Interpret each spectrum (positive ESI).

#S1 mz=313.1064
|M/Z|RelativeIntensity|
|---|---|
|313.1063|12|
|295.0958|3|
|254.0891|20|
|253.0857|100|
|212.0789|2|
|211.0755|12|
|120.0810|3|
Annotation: Ion formula probably C18H17O5+. Estimated probability 0.63. Elutes at 205 s.
Peak formulas, by exact mass: 211.0755 = C14H11O2+; 253.0857 = C16H13O3+; 313.1063 = C18H17O5+ precursor
Candidates for C18H16O5 [M+H]+, with the chance of each: Combretastatin D-1, O=C1CCc2ccc(O)c(c2)Oc2ccc(cc2)C2OC2CO1: 26%; O=C1CCc2ccc(O)c(c2)Oc2cccc(c2)C2OC2CO1: 4%; other: 70%

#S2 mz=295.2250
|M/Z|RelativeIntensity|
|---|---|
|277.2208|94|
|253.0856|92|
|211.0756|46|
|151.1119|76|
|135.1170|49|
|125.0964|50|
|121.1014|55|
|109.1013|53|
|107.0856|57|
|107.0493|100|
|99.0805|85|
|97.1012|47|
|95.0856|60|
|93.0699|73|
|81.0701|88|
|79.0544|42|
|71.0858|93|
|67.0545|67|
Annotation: Fragments with one fitting formula: 135.1170 C10H15+, 109.1013 C8H13+, 107.0856 C8H11+, 97.1012 C7H13+, 95.0856 C7H11+, 93.0699 C7H9+, 81.0701 C6H9+, 79.0544 C6H7+, 71.0858 C5H11+, 67.0545 C5H7+. Elutes at 205 s.

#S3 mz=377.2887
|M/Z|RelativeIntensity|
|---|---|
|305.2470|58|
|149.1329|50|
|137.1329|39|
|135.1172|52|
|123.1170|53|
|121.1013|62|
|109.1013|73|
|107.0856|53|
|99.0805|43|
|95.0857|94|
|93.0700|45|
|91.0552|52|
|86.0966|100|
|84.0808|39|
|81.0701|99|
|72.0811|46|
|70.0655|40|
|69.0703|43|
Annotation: Fragments with one fitting formula: 149.1329 C11H17+, 137.1329 C10H17+, 135.1172 C10H15+, 123.1170 C9H15+, 109.1013 C8H13+, 107.0856 C8H11+, 95.0857 C7H11+, 93.0700 C7H9+, 91.0552 C7H7+, 86.0966 C5H12N+, 84.0808 C5H10N+, 81.0701 C6H9+, 72.0811 C4H10N+, 70.0655 C4H8N+, 69.0703 C5H9+. Possible markers: 91.0552 (benzyl or tropylium), 86.0966 (leucine or isoleucine immonium), 84.0808 (lysine or pipecolate immonium). Elutes at 205 s.

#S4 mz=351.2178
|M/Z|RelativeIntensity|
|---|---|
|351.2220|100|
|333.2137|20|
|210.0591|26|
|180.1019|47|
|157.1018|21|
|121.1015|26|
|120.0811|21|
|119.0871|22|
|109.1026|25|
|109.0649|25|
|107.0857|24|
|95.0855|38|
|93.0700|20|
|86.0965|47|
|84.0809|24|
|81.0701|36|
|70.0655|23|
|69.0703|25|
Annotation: Tentative formulas, best first: C21H27N4O+ (score 0.09, explains 82%). Fragments with one fitting formula: 157.1018 C12H13+, 120.0811 C8H10N+, 109.1026 C8H13+, 107.0857 C8H11+, 95.0855 C7H11+, 93.0700 C7H9+, 86.0965 C5H12N+, 84.0809 C5H10N+, 81.0701 C6H9+, 70.0655 C4H8N+, 69.0703 C5H9+. Possible markers: 120.0811 (phenylalanine immonium), 86.0965 (leucine or isoleucine immonium), 84.0809 (lysine or pipecolate immonium). Elutes at 207 s.

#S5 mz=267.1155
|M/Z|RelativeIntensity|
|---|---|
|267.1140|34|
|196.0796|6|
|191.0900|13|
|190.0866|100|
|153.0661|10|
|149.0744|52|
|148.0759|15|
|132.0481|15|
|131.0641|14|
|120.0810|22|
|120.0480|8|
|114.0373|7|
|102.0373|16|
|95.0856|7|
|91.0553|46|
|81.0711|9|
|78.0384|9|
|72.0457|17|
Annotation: Likely 3-[(2-phenylacetyl)amino]-N-(2-sulfanylethyl)propanamide, O=C(CCNC(=O)Cc1ccccc1)NCCS (C13H18N2O2S, [M+H]+). This scan alone may not settle the call. Estimated probability 0.71. Elutes at 204 s.
Peak formulas, by exact mass: 72.0457 = C3H6NO+; 78.0384 = C2H8NS+; 81.0711 = C6H9+; 91.0553 = C7H7+ benzyl/tropylium; 95.0856 = C7H11+; 102.0373 = C4H8NS+; 114.0373 = C5H8NS+; 120.0480 = C4H10NOS+ (piece *CC(=O)NCCS); 120.0810 = C8H10N+; 131.0641 = C5H11N2S+; 132.0481 = C5H10NOS+ (piece *CCC(=O)NCCS); 148.0759 = C9H10NO+ (piece *CNC(=O)Cc1ccccc1); 149.0744 = C5H13N2OS+ (piece *NCCC(=O)NCCS); 153.0661 = C7H9N2O2+; 190.0866 = C11H12NO2+ (piece *C(=O)CCNC(=O)Cc1ccccc1); 196.0796 = C10H14NOS+; 267.1140 = C13H19N2O2S+ precursor
Candidates for C13H18N2O2S [M+H]+, with the chance of each: 3-[(2-phenylacetyl)amino]-N-(2-sulfanylethyl)propanamide, O=C(CCNC(=O)Cc1ccccc1)NCCS: 71%; other: 29%

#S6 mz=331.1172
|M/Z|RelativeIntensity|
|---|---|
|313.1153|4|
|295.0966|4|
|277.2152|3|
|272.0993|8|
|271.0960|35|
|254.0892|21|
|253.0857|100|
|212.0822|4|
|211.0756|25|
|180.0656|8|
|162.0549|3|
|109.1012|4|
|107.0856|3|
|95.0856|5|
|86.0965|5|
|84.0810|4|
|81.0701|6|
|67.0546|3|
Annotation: Ion formula probably C18H19O6+. Estimated probability 0.61. Elutes at 205 s.
Peak formulas, by exact mass: 81.0701 = C6H9+; 95.0856 = C7H11+; 109.1012 = C8H13+; 211.0756 = C14H11O2+; 253.0857 = C16H13O3+; 271.0960 = C16H15O4+
Candidates for C18H18O6 [M+H]+, with the chance of each: O=C(O)CCc1ccc(O)c(-c2cc(CCC(=O)O)ccc2O)c1: 39%; O=C(O)CCc1ccc(Oc2cc(CCC(=O)O)ccc2O)cc1: 4%; CC(=O)Oc1ccccc1C(O)C(O)c1ccccc1OC(C)=O: 3%; other: 54%

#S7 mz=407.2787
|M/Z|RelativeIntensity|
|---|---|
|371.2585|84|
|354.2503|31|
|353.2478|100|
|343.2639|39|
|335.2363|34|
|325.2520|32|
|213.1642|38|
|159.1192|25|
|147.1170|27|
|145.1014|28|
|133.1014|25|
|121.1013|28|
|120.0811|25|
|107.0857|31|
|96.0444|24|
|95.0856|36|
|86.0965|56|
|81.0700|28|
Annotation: Precursor loses 2 H2O to 371.2585, 3 H2O to 353.2478, CH2O2 + H2O to 343.2639. Fragments with one fitting formula: 147.1170 C11H15+, 145.1014 C11H13+, 133.1014 C10H13+, 120.0811 C8H10N+, 107.0857 C8H11+, 95.0856 C7H11+, 86.0965 C5H12N+, 81.0700 C6H9+. Possible markers: 120.0811 (phenylalanine immonium), 86.0965 (leucine or isoleucine immonium). Elutes at 206 s.

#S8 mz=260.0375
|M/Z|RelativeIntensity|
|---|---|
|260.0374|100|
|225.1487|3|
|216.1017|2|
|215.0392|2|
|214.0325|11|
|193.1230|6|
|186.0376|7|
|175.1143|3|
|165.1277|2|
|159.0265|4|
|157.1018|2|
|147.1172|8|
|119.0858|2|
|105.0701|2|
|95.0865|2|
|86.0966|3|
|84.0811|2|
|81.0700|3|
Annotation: Ion formula probably C13H10NO3S+. Elutes at 206 s.

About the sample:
Organism: Mus musculus
Instrument: Q-Exactive
Preparation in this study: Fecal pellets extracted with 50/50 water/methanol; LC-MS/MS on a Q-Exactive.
Genotype: LDLR knockout
Cage: 4
Medium: high-fat diet
Latitude and longitude as deposited: 32.84 N, 117.26 W
Setting: On counter
Extract: 50/50 water/methanol
Treatment: room air control
Dose: 8 weeks
Time: collection 1
Material: feces
Data set: Mouse Fecal Metabolites
